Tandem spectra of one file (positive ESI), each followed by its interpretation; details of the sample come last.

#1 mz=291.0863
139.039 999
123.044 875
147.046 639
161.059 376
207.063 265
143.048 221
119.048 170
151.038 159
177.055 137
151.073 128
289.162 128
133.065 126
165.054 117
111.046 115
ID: Tentatively epicatechin, Oc1cc(O)c2c(c1)OC(c1ccc(O)c(O)c1)C(O)C2 or a related isomer (C15H14O6, [M+H]+). Retention time: 2.0 min.
Peak assignments: 177.055 C10H9O3+; 165.054 C9H9O3+; 161.059 C10H9O2+; 139.039 C7H7O3+; 133.065 C9H9O+; 123.044 C7H7O2+; 119.048 C8H7O+
Possible structures for C15H14O6 [M+H]+ (probability): 35% epicatechin, Oc1cc(O)c2c(c1)OC(c1ccc(O)c(O)c1)C(O)C2; 21% 3`,4,4`,5,7-Pentahydroxyflavan, Oc1cc(O)c2c(c1)OC(c1ccc(O)c(O)c1)CC2O; 44% something else

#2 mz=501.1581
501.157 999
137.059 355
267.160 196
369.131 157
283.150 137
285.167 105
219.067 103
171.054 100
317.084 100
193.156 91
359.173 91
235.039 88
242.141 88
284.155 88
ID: Tentative composition C20H30NaO13+. A better scan would help confirm this. Retention time: 2.1 min.
Peak assignments: 501.157 C20H30NaO13+ (precursor); 317.084 C11H18NaO9+; 285.167 C13H26NaO5+; 283.150 C13H24NaO5+; 267.160 C15H23O4+; 193.156 C11H22NaO+; 137.059 C8H9O2+

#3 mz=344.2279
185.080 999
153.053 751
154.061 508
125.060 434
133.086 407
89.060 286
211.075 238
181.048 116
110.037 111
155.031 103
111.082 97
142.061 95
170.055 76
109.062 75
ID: [M+NH4]+ of C14H30O8; best candidate, uncertain: heptaethylene glycol, OCCOCCOCCOCCOCCOCCOCCO. The call may need more than this one scan. Retention time: 2.3 min.
Peak assignments: 185.080 C9H13O4+; 125.060 C7H9O2+; 110.037 C6H6O2+•; 89.060 C4H9O2+
Possible structures for C14H30O8 [M+NH4]+ (probability): 59% heptaethylene glycol, OCCOCCOCCOCCOCCOCCOCCO; 41% something else

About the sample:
Sample origin: Homo sapiens
Instrument: maXis
Clinical group: transplant recipients, chronic illness
Material: hand skin swab
Extract: methanol 100%
Time: lab visit
Method: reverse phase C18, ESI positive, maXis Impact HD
Side: Left
Treatment: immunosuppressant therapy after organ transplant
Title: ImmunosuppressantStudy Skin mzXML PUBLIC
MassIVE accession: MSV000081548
